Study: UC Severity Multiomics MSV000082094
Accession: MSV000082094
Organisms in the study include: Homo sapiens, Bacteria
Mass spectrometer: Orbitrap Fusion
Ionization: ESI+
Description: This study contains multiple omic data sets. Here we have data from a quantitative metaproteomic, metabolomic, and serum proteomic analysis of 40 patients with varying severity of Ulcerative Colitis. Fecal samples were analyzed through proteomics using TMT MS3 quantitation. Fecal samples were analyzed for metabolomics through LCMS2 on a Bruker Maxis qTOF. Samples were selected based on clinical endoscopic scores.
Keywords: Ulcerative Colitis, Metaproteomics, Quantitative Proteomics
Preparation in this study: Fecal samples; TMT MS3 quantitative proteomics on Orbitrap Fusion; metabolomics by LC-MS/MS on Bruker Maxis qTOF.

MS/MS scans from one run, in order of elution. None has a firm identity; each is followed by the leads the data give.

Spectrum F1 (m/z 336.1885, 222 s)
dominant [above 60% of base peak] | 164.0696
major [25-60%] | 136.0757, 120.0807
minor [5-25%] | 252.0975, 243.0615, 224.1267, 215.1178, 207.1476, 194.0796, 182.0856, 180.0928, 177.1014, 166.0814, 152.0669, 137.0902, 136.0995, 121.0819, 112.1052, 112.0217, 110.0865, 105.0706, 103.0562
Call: C17H26N3O4+; most likely C17H25N3O4 as [M+H]+. No structure assigned. This scan alone may not settle the call. Confidence 0.78.
Ranked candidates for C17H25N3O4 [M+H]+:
- Phe-Gly-Ile, CCC(C)C(NC(=O)CNC(=O)C(N)Cc1ccccc1)C(=O)O (0.15)
- Phe-Gly-Leu, CC(C)CC(NC(=O)CNC(=O)C(N)Cc1ccccc1)C(=O)O (0.08)
- Phe-Ile-Gly, CCC(C)C(NC(=O)C(N)Cc1ccccc1)C(=O)NCC(=O)O (0.05)
- Phe-Ala-Val, CC(NC(=O)C(N)Cc1ccccc1)C(=O)NC(C(=O)O)C(C)C (0.05)
- Phe-Leu-Gly, CC(C)CC(NC(=O)C(N)Cc1ccccc1)C(=O)NCC(=O)O (0.04)
- not listed (0.63)
Peak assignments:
- 105.0706 C8H9+
- 120.0807 C8H10N+
- 136.0757 C8H10NO+
- 137.0902 C4H13N2O3+
- 152.0669 C3H10N3O4+
- 164.0696 C9H10NO2+
- 166.0814 C4H12N3O4+
- 177.1014 C10H13N2O+
- 194.0796 C10H12NO3+
- 207.1476 C12H19N2O+
- 215.1178 C13H15N2O+
- 224.1267 C12H18NO3+
- 252.0975 C11H14N3O4+

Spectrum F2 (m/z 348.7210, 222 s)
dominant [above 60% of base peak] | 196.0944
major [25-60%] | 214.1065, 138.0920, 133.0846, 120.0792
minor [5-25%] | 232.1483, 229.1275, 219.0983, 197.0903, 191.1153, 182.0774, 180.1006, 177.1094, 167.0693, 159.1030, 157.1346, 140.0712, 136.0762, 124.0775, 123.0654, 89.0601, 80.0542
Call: By mass alone: 140.0712 C7H10NO2+, 138.0920 C8H12NO+, 89.0601 C4H9O2+. No confident formula. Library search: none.

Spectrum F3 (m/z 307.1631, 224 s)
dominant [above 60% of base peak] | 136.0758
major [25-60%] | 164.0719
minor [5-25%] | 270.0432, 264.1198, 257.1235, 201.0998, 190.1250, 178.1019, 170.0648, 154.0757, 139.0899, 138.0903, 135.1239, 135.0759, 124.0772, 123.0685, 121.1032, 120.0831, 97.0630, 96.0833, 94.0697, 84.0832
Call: Tentative composition C16H23N2O4+. This scan alone may not settle the call. Confidence 0.86.
Peak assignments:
- 97.0630 C6H9O+
- 135.0759 C4H11N2O3+
- 136.0758 C8H10NO+
- 138.0903 C8H12NO+
- 201.0998 C12H13N2O+
- 257.1235 C15H17N2O2+
- 264.1198 C14H18NO4+

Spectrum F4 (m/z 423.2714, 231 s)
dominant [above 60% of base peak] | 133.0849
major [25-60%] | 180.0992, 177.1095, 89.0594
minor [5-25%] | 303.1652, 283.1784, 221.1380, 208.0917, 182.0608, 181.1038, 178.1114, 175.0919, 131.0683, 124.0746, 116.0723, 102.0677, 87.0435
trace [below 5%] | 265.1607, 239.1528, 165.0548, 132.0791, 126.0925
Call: By mass alone: 89.0594 C4H9O2+, 87.0435 C4H7O2+. No confident formula. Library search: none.

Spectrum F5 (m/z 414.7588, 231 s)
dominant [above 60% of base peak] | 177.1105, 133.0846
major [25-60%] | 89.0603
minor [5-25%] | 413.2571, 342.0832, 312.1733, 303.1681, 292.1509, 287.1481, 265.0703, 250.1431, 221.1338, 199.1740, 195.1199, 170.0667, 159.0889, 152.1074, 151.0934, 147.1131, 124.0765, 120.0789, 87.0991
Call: By mass alone: 152.1074 C9H14NO+, 124.0765 C7H10NO+, 89.0603 C4H9O2+. No confident formula. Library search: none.

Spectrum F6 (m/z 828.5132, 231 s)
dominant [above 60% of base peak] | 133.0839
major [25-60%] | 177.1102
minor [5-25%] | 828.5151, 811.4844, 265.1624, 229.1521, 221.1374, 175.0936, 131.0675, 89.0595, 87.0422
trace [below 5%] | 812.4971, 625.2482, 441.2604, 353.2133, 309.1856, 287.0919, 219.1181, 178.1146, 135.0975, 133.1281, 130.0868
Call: [M+NH4]+ of C36H74O19; best candidate, uncertain: OCCOCCOCCOCCOCCOCCOCCOCCOCCOCCOCCOCCOCCOCCOCCOCCOCCOCCO. Confidence 0.61.
Ranked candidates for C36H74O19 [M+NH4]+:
- OCCOCCOCCOCCOCCOCCOCCOCCOCCOCCOCCOCCOCCOCCOCCOCCOCCOCCO (0.61)
- not listed (0.39)
Peak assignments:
- 87.0422 C4H7O2+
- 89.0595 C4H9O2+
- 131.0675 C6H11O3+
- 133.0839 C6H13O3+
- 175.0936 C8H15O4+
- 177.1102 C8H17O4+
- 221.1374 C10H21O5+
- 265.1624 C12H25O6+
- 811.4844 C36H75O19+
- 828.5151 C36H78NO19+ (precursor)

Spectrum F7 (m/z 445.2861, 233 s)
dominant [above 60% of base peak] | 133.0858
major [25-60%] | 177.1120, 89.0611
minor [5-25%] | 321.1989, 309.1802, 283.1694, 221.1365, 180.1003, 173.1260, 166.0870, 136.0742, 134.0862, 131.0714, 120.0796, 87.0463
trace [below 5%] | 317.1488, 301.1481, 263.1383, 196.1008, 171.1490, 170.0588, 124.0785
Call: Tentative composition C25H42NaO5+. The call may need more than this one scan. Confidence 0.52.
Ranked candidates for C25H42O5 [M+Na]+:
- COC(=O)CCC(C)C1CCC2C3C(O)C(O)C4CC(O)CCC4(C)C3CCC12C (0.13)
- COC(=O)CCC(C)C1CCC2(O)C3CC(O)C4CC(O)CCC4(C)C3CCC12C (0.05)
- COC(=O)CCC(C)C1CCC2C3C(O)CC4(O)CC(O)CCC4(C)C3CCC12C (0.04)
- not listed (0.78)
Peak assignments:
- 321.1989 C17H30NaO4+

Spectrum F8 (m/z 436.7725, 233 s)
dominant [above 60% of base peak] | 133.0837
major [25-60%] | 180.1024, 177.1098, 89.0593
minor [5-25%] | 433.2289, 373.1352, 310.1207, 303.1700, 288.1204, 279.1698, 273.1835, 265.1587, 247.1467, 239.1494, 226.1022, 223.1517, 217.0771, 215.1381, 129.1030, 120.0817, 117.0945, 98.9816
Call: By mass alone: 129.1030 C6H13N2O+, 89.0593 C4H9O2+. No confident formula. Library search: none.

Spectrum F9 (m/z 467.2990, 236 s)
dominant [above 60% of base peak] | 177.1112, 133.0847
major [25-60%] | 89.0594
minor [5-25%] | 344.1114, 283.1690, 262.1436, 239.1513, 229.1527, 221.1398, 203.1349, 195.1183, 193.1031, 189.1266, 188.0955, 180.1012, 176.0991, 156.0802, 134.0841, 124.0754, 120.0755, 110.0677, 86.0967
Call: By mass alone: 89.0594 C4H9O2+, 86.0967 C5H12N+. No confident formula. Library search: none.

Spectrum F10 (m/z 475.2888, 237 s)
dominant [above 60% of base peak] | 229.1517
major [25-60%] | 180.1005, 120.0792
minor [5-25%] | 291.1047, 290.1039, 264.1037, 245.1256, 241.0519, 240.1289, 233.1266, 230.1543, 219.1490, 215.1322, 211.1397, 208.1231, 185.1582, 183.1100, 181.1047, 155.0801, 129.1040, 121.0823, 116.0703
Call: C25H39N4O5+; most likely C25H38N4O5 as [M+H]+. No structure assigned. This scan alone may not settle the call. Confidence 0.92.
Ranked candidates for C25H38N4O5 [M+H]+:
- CCC(C)C(NC(=O)C1CCCN1C(=O)C(Cc1ccccc1)NC(=O)C(N)C(C)C)C(=O)O (in silico) (0.11)
- CC(C)CC(NC(=O)C1CCCN1C(=O)C(Cc1ccccc1)NC(=O)C(N)C(C)C)C(=O)O (in silico) (0.04)
- not listed (0.85)
Peak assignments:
- 116.0703 C5H10NO2+
- 120.0792 C8H10N+
- 155.0801 C7H11N2O2+
- 180.1005 C10H14NO2+
- 183.1100 C9H15N2O2+
- 211.1397 C6H19N4O4+
- 219.1490 C13H19N2O+
- 229.1517 C11H21N2O3+
- 233.1266 C13H17N2O2+
- 245.1256 C14H17N2O2+
- 291.1047 C13H15N4O4+

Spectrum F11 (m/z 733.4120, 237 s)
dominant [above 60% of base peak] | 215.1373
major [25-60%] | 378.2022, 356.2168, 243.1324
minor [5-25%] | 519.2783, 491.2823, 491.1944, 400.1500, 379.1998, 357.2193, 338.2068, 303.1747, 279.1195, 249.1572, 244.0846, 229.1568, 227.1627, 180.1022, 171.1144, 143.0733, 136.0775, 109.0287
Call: C36H57N6O10+; most likely C36H56N6O10 as [M+H]+. No structure assigned. Confidence 0.82.
Peak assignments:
- 109.0287 C6H5O2+
- 171.1144 C13H15+
- 180.1022 C10H14NO2+
- 215.1373 C10H19N2O3+
- 227.1627 C13H23O3+
- 229.1568 C16H21O+
- 249.1572 C14H21N2O2+
- 491.1944 C24H31N2O9+

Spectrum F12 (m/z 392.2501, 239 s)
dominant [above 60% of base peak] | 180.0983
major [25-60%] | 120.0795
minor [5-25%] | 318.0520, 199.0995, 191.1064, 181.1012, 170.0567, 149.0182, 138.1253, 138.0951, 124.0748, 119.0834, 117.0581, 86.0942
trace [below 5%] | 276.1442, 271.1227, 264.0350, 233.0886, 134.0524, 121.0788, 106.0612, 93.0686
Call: Tentative composition C21H34N3O4+. This scan alone may not settle the call. Confidence 0.81.
Ranked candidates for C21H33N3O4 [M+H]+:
- Phe-Ile-Ile, CCC(C)C(NC(=O)C(NC(=O)C(N)Cc1ccccc1)C(C)CC)C(=O)O (0.11)
- Phe-Leu-Ile, CCC(C)C(NC(=O)C(CC(C)C)NC(=O)C(N)Cc1ccccc1)C(=O)O (0.04)
- Phe-Ile-Leu, CCC(C)C(NC(=O)C(N)Cc1ccccc1)C(=O)NC(CC(C)C)C(=O)O (0.04)
- Ile-Phe-Ile, CCC(C)C(N)C(=O)NC(Cc1ccccc1)C(=O)NC(C(=O)O)C(C)CC (0.03)
- Leu-Phe-Leu, CC(C)CC(N)C(=O)NC(Cc1ccccc1)C(=O)NC(CC(C)C)C(=O)O (0.03)
- not listed (0.75)
Peak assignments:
- 86.0942 C5H12N+
- 93.0686 C7H9+
- 119.0834 C9H11+
- 120.0795 C8H10N+
- 124.0748 C7H10NO+
- 138.1253 C9H16N+
- 180.0983 C5H14N3O4+
- 191.1064 C12H15O2+
- 233.0886 C12H13N2O3+

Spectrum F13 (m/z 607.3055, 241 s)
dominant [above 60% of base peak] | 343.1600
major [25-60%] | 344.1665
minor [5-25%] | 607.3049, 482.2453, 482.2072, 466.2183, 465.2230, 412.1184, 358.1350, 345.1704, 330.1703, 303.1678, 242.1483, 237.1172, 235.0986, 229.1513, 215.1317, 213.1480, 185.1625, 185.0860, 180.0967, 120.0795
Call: Tentative composition C33H43N4O7+. This scan alone may not settle the call. Confidence 0.70.
Peak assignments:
- 120.0795 C8H10N+
- 180.0967 C5H14N3O4+
- 185.1625 C10H21N2O+
- 213.1480 C12H21O3+
- 229.1513 C11H21N2O3+
- 235.0986 C14H11N4+
- 237.1172 C7H17N4O5+
- 242.1483 C11H20N3O3+
- 303.1678 C17H23N2O3+
- 344.1665 C16H26NO7+
- 358.1350 C18H20N3O5+
- 465.2230 C28H33O6+
- 466.2183 C27H32NO6+

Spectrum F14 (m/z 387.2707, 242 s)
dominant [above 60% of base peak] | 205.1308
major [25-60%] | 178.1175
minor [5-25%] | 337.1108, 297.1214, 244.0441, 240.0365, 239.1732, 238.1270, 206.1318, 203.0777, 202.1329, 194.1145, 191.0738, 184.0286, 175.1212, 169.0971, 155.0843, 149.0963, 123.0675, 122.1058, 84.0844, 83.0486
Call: Composition C20H36N4NaO2+; not identified further. This scan alone may not settle the call. Confidence 0.96.
Peak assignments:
- 83.0486 C5H7O+
- 149.0963 C10H13O+
- 155.0843 C12H11+
- 202.1329 C12H16N3+

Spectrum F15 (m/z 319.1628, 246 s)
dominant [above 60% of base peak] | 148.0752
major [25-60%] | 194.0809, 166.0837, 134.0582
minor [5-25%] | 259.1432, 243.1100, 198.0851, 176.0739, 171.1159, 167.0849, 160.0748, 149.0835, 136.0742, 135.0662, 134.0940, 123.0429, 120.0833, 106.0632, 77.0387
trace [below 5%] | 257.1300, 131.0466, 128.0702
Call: C17H23N2O4+; most likely C17H22N2O4 as [M+H]+. No structure assigned. Confidence 0.83.
Peak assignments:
- 77.0387 C6H5+
- 106.0632 C7H8N+
- 123.0429 C7H7O2+
- 128.0702 C6H10NO2+
- 131.0466 C9H7O+
- 134.0582 C8H8NO+
- 134.0940 C9H12N+
- 136.0742 C8H10NO+
- 148.0752 C9H10NO+
- 160.0748 C10H10NO+
- 166.0837 C9H12NO2+
- 171.1159 C13H15+
- 194.0809 C10H12NO3+
- 243.1100 C14H15N2O2+
- 259.1432 C15H19N2O2+

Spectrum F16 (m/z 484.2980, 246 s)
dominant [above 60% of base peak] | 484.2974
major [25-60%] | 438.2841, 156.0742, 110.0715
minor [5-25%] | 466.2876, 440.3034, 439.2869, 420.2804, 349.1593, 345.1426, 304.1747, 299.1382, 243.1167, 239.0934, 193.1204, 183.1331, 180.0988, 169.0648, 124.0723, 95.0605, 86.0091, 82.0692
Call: Precursor loses H2O to 466.2876, CH2O2 + H2O to 420.2804. By mass alone: 95.0605 C5H7N2+. Ranked ion formulas (unconfirmed): C24H42N3O7+ (88% of fragment height). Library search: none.

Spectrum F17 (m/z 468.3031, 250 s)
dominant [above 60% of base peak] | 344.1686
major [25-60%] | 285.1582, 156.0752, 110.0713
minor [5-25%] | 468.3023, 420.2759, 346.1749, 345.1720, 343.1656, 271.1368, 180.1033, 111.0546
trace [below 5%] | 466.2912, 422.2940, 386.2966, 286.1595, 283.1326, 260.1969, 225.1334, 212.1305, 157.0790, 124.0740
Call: Tentative composition C24H42N3O6+. This scan alone may not settle the call.

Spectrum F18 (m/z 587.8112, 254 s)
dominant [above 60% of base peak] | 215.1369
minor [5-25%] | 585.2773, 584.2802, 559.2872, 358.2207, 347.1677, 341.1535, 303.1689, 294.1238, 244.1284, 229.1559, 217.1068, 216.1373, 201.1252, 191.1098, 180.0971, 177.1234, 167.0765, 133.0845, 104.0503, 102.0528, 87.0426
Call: By mass alone: 102.0528 C4H8NO2+, 87.0426 C4H7O2+. No confident formula. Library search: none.

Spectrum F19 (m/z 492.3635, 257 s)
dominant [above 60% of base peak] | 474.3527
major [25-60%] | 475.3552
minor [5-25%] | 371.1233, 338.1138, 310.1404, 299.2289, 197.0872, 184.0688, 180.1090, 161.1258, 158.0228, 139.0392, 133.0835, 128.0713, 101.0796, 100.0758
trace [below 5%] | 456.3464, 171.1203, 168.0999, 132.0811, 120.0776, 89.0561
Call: Tentative composition C29H50NO5+. This scan alone may not settle the call. Confidence 0.78.
Peak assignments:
- 100.0758 C5H10NO+
- 128.0713 C6H10NO2+
- 132.0811 C9H10N+
- 139.0392 C7H7O3+
- 168.0999 C9H14NO2+
- 456.3464 C29H46NO3+
- 474.3527 C29H48NO4+

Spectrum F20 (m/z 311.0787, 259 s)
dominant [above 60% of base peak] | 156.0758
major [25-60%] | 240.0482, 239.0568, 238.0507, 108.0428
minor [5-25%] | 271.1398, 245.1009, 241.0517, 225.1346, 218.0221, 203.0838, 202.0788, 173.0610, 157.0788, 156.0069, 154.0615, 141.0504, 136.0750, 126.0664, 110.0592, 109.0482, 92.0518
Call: [M+H]+ of C12H14N4O4S, probably Sulfadimethoxine, COc1cc(NS(=O)(=O)c2ccc(N)cc2)nc(OC)n1. Confidence 0.79.
Ranked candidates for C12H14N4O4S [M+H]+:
- Sulfadimethoxine, COc1cc(NS(=O)(=O)c2ccc(N)cc2)nc(OC)n1 (0.79)
- sulphamoprine, COc1cc(OC)nc(NS(=O)(=O)c2ccc(N)cc2)n1 (0.15)
- not listed (0.06)
Peak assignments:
- 92.0518 C3H10NS+
- 108.0428 C6H6NO+
- 110.0592 C6H8NO+
- 136.0750 C8H10NO+
- 156.0758 C6H10N3O2+ (*Nc1cc(OC)nc(OC)n1)
- 173.0610 C8H13O2S+
- 202.0788 C7H12N3O4+
- 218.0221 C6H8N3O4S+ (*S(=O)(=O)Nc1cc(OC)nc(OC)n1)
- 238.0507 C11H12NO3S+
- 245.1009 C12H13N4O2+

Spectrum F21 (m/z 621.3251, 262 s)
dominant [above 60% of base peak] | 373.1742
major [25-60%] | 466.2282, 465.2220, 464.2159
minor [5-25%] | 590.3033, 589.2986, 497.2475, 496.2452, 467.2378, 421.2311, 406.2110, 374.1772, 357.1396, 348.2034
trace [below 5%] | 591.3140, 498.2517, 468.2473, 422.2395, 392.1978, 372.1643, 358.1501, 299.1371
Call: Tentative composition C34H45N4O7+. Confidence 0.74.
Peak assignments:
- 299.1371 C17H19N2O3+
- 348.2034 C22H26N3O+
- 406.2110 C24H28N3O3+
- 465.2220 C28H33O6+
- 466.2282 C26H32N3O5+
- 467.2378 C28H35O6+
- 497.2475 C29H37O7+
- 589.2986 C33H41N4O6+

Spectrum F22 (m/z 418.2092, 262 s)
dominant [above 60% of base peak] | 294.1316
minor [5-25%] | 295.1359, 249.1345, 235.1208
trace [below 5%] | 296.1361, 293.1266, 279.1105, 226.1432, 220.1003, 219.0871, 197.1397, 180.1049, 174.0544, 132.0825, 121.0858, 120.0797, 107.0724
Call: Ranked ion formulas (unconfirmed): C25H28N3O3+ (93% of fragment height). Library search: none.
